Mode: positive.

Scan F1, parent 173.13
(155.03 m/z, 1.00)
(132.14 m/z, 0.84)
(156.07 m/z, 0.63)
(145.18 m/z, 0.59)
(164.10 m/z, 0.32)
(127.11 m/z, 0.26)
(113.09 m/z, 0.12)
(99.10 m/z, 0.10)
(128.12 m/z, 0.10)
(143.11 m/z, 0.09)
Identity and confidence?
Ion formula probably C8H17N2O2+. A better scan would help confirm this. Retention time: 686 s. CE 35.

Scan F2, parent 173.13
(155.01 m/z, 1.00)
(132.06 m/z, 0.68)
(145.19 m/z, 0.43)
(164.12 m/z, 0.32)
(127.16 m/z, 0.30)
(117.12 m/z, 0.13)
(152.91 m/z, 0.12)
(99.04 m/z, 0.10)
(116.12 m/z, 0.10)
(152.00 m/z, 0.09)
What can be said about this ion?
Ion formula probably C8H17N2O2+. A better scan would help confirm this. Retention time: 697 s. CE 35.

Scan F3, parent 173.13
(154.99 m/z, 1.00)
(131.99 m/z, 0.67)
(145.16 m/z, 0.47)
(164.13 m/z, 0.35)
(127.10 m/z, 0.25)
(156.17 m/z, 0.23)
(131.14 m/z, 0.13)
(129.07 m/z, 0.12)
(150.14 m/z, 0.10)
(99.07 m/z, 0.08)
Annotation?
Ion formula probably C8H17N2O2+. A better scan would help confirm this. Retention time: 693 s. CE 35.

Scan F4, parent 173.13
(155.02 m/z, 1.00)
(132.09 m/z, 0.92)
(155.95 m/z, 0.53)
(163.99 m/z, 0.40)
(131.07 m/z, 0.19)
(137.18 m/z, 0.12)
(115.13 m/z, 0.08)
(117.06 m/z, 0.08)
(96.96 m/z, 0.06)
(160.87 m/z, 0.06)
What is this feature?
Ion formula probably C8H17N2O2+. Another ion of the same compound would help confirm this. Retention time: 705 s. CE 35.

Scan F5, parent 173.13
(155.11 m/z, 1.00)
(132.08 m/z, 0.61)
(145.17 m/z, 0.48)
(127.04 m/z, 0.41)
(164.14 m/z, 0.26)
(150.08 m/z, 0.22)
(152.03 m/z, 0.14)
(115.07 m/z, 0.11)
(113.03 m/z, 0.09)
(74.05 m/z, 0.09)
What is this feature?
Ion formula probably C8H17N2O2+. A better scan would help confirm this. Retention time: 691 s. CE 35.

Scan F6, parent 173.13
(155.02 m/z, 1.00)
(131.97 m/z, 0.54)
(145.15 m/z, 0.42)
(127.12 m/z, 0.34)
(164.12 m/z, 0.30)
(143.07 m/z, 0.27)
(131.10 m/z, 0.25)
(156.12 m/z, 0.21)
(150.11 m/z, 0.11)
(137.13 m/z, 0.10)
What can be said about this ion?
Ion formula probably C8H17N2O2+. A better scan would help confirm this. Retention time: 695 s. CE 35.

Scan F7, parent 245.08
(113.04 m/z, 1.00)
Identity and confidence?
Composition C9H13N2O6+; not identified further. A better scan would help confirm this. Retention time: 702 s. CE 35.

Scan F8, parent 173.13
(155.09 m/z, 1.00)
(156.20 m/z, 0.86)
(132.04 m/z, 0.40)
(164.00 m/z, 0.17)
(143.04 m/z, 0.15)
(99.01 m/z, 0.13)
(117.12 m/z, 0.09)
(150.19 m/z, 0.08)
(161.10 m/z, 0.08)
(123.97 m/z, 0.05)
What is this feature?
Ion formula probably C8H17N2O2+. A better scan would help confirm this. Retention time: 688 s. CE 35.

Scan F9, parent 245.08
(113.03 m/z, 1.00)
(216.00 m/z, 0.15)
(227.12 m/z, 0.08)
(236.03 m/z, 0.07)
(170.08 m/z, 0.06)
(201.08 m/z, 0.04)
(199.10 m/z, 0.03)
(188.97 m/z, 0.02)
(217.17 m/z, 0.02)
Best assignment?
Ion formula probably C9H13N2O6+. A better scan would help confirm this. Retention time: 706 s. CE 35.

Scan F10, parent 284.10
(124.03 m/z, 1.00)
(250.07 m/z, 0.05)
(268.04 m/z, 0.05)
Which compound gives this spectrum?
Ion formula probably C10H14N5O5+. A better scan would help confirm this. (p = 0.87). Retention time: 702 s. CE 35.
Chance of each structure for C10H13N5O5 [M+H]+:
- 0.21 Guanosine, Nc1nc2c(ncn2C2OC(CO)C(O)C2O)c(=O)[nH]1
- 0.03 Crotonoside, Nc1nc(O)nc2c1ncn2C1OC(CO)C(O)C1O
- 0.76 other

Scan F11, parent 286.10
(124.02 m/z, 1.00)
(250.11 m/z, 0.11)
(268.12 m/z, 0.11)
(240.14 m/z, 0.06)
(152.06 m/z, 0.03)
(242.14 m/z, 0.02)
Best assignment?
Ion formula probably C11H16N3O6+. Another ion of the same compound would help confirm this. (p = 0.66). Retention time: 706 s. CE 35.

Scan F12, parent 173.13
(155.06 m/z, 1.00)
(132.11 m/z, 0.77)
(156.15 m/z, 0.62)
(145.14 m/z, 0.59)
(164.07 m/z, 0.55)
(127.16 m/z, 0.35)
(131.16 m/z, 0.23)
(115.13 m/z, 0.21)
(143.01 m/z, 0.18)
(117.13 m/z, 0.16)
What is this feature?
Ion formula probably C8H17N2O2+. A better scan would help confirm this. Retention time: 684 s. CE 35.

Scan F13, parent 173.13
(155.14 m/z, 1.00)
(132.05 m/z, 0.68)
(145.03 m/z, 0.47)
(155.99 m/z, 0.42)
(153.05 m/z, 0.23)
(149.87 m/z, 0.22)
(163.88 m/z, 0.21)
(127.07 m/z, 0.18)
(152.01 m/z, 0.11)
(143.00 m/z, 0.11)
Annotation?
Ion formula probably C8H17N2O2+. Another ion of the same compound would help confirm this. Retention time: 708 s. CE 35.

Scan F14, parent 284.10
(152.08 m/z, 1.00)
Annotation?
Ion formula probably C10H14N5O5+. A better scan would help confirm this. (p = 0.88). Retention time: 699 s. CE 35.
Chance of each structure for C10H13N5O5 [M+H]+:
- 0.21 Guanosine, Nc1nc2c(ncn2C2OC(CO)C(O)C2O)c(=O)[nH]1
- 0.03 Crotonoside, Nc1nc(O)nc2c1ncn2C1OC(CO)C(O)C1O
- 0.76 other

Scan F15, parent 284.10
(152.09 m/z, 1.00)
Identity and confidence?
Ion formula probably C10H14N5O5+. A better scan would help confirm this. Retention time: 701 s. CE 35.

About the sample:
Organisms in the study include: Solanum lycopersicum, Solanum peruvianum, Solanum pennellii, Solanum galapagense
Mass spectrometer: LTQ-FT (Thermo Fisher Scientific)
Sample: organism: Solanum habrochaites; tissue: fruit; cultivar: LA1777
Study: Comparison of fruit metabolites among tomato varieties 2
